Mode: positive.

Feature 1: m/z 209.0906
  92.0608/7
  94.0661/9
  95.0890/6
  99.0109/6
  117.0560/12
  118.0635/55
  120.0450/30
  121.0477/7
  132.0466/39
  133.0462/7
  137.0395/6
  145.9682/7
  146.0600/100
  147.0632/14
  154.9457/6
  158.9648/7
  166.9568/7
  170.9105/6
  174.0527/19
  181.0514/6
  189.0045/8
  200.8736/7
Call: Low-mass fragments fit 94.0661 C6H8N+. It comes off at 0.6 min.

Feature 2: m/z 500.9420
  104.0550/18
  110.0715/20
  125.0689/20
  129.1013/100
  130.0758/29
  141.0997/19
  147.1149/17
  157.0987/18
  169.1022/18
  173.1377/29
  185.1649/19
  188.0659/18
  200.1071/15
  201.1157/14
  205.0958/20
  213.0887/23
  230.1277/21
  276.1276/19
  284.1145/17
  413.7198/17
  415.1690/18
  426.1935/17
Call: Low-mass fragments fit 169.1022 C13H13+. It comes off at 3.7 min.

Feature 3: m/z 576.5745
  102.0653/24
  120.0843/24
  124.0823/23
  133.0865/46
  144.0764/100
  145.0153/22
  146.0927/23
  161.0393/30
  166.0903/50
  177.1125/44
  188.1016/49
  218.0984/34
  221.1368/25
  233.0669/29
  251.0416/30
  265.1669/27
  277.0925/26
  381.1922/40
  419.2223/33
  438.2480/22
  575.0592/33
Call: Low-mass fragments fit 144.0764 C5H10N3O2+, 102.0653 C3H8N3O+. It comes off at 5.8 min.

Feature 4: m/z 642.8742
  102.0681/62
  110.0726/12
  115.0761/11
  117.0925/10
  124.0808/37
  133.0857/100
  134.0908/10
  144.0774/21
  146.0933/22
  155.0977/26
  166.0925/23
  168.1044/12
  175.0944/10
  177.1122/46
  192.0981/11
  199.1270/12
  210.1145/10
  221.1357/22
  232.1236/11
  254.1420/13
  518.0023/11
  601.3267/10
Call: Low-mass fragments fit 117.0925 C6H13O2+. It comes off at 5.9 min.

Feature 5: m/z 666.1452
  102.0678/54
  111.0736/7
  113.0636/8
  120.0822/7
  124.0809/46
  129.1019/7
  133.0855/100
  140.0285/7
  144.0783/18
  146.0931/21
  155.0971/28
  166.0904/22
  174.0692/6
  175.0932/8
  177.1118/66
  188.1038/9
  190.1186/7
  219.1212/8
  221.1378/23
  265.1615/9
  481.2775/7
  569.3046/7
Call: Low-mass fragments fit 120.0822 C8H10N+. It comes off at 6.0 min.

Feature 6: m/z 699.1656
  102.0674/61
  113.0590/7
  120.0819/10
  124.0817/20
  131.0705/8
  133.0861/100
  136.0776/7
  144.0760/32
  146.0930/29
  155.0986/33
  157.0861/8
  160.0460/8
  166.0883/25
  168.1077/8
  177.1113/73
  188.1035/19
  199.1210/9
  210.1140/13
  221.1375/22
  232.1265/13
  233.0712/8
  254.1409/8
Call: Low-mass fragments fit 144.0760 C5H10N3O2+, 120.0819 C8H10N+. It comes off at 6.0 min.

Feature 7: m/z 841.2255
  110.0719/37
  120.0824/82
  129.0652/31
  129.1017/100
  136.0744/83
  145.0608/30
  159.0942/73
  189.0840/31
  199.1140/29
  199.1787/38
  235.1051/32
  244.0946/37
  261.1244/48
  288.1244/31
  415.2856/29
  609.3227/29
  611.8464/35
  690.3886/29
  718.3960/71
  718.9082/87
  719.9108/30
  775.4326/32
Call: Low-mass fragments fit 120.0824 C8H10N+. It comes off at 6.8 min.

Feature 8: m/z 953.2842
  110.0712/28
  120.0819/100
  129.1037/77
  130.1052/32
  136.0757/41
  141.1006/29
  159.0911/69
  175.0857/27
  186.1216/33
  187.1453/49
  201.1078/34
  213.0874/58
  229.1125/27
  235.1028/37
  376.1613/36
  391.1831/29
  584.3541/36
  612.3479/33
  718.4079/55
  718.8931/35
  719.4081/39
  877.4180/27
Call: Low-mass fragments fit 129.1037 C6H13N2O+, 120.0819 C8H10N+. It comes off at 6.9 min.

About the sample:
Source: Homo sapiens
Acquired on: maXis
Preparation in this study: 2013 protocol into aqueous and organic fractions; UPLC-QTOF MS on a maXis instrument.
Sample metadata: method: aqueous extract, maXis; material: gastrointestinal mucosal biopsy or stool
Study: Human dataset
Keywords: Human, Gastrointestinal tract
Accession: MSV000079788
